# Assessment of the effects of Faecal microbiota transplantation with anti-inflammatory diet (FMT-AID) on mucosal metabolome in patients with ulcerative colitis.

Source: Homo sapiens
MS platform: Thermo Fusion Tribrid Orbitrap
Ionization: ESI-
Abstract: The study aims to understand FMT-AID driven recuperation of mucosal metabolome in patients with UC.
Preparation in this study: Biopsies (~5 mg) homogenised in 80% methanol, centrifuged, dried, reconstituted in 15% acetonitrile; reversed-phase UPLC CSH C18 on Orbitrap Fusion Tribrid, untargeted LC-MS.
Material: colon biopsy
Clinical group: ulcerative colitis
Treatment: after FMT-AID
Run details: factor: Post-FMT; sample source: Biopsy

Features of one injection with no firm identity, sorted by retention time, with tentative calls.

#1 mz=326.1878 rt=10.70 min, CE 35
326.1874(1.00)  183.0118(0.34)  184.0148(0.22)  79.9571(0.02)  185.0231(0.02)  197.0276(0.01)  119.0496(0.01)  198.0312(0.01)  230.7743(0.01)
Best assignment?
Ion C18H29O3S-, likely [M-H]- of C18H30O3S; structure open. Class: Benzene and substituted derivatives. What was isolated is the M+1 isotope of that ion.

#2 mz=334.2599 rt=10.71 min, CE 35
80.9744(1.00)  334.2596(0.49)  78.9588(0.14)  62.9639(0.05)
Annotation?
Ion C18H38O3P-, likely [M-H]- of C18H39O3P; structure open. What was isolated is the M+1 isotope of that ion.

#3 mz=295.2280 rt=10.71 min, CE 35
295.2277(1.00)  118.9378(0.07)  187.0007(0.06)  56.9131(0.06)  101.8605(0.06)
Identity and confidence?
Tentative composition C18H31O3-.

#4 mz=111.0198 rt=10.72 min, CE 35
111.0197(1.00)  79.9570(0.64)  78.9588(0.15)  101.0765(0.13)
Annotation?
Likely inorganic or metal-containing ion. This scan alone may not settle the call.

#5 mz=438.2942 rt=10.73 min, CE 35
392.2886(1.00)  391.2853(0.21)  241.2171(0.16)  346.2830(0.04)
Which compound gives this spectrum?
Composition C25H41O6-; not identified further. What was isolated is the M+1 isotope of that ion.

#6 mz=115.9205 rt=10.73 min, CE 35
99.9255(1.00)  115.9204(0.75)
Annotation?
Likely inorganic or metal-containing ion. This scan alone may not settle the call.

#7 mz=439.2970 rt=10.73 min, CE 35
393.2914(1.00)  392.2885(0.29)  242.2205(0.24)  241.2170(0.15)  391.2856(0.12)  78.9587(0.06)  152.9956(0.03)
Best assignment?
Mass differences fit CH2O2 to 393.2914. Candidate ion formulas, none certain: C27H39N2O3- (score 0.66, explains 31%). Assuming C27H39N2O3-: fragments: 393.2914 C26H37N2O-, 241.2170 C15H29O2-.

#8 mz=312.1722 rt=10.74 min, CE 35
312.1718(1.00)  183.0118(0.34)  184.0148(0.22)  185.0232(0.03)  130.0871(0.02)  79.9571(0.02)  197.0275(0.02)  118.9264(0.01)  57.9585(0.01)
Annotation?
Ion C17H27O3S-, likely [M-H]- of C17H28O3S; structure open. Class: Benzene and substituted derivatives. What was isolated is the M+1 isotope of that ion.

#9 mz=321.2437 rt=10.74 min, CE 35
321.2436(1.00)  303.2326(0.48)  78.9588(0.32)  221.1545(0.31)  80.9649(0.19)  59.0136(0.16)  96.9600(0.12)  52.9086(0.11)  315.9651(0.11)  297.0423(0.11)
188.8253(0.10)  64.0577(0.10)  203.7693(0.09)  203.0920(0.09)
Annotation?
Ion C20H33O3-, likely [M-H]- of C20H34O3; structure open.

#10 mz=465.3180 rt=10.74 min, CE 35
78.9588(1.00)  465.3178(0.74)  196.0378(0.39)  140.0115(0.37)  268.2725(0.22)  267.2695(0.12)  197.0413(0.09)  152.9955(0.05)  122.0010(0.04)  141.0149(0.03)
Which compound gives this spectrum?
Composition C23H47NO6P-; not identified further. Class: Glycerophospholipids. What was isolated is the M+1 isotope of that ion.

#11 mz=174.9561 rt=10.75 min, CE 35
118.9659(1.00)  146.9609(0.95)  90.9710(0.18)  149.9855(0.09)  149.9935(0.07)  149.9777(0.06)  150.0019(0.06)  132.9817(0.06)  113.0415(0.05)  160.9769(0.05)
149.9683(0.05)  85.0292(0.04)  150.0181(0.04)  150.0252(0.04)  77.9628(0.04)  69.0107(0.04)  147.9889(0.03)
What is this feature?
Reads as calcium adduct ion (CaC3H3O6-).

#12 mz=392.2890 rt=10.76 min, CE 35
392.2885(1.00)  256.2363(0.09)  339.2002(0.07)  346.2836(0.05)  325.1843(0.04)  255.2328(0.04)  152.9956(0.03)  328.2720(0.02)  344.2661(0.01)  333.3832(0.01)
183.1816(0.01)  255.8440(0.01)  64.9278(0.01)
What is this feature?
Composition C24H39O4-; not identified further. What was isolated is the M+1 isotope of that ion.

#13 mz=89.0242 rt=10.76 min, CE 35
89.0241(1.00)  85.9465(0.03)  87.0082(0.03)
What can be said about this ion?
Composition C3H5O3-; not identified further. This scan alone may not settle the call.

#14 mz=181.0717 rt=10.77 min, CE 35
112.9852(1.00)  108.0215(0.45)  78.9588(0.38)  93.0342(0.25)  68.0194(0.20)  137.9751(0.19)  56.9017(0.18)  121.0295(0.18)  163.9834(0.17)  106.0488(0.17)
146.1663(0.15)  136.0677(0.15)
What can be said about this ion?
Composition C6H13O6-; not identified further. This scan alone may not settle the call. Some main peaks are unassigned, so the spectrum may be mixed.

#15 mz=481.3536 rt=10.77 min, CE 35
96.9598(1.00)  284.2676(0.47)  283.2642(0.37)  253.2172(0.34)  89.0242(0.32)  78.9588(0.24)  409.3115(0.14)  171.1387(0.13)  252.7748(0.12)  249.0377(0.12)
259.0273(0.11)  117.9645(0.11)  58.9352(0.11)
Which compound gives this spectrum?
No confident match or formula.

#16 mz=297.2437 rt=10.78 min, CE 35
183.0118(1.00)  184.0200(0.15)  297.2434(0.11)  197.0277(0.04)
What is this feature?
Ion C18H33O3-, likely [M-H]- of C18H34O3; structure open. The spectrum may be mixed.

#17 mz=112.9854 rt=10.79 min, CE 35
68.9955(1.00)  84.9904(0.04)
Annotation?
[M-H]- of C2HF3O2; best candidate, uncertain: Trifluoroacetic acid, O=C(O)C(F)(F)F.
Peak assignments: 68.9955: CF3- loss of CO2; 84.9904: CF3O- loss of CO
Ranked candidates for C2HF3O2 [M-H]-: Trifluoroacetic acid, O=C(O)C(F)(F)F: 54%; not listed: 46%

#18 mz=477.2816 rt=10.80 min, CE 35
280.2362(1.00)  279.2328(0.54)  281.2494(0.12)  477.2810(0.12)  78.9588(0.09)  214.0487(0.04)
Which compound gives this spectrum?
Composition C23H43NO7P-; not identified further. What was isolated is the M+1 isotope of that ion.

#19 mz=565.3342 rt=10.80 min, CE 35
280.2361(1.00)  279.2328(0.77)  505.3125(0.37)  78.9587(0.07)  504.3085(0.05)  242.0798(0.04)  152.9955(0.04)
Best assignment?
Composition C27H51NO9P-; not identified further. What was isolated is the M+1 isotope of that ion.

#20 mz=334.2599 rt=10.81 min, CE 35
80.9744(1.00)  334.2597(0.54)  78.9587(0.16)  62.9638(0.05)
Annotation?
Ion C18H38O3P-, likely [M-H]- of C18H39O3P; structure open. What was isolated is the M+1 isotope of that ion.

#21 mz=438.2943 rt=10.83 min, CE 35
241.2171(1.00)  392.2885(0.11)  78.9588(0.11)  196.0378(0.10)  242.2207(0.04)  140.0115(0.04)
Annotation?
Composition C25H41O6-; not identified further. Class: Steroids and steroid derivatives. What was isolated is the M+1 isotope of that ion. The spectrum may be mixed.

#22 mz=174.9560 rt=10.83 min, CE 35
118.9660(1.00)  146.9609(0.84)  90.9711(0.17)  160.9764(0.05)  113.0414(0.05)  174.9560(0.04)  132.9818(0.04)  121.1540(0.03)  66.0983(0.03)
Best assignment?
Reads as calcium adduct ion (CaC3H3O6-).
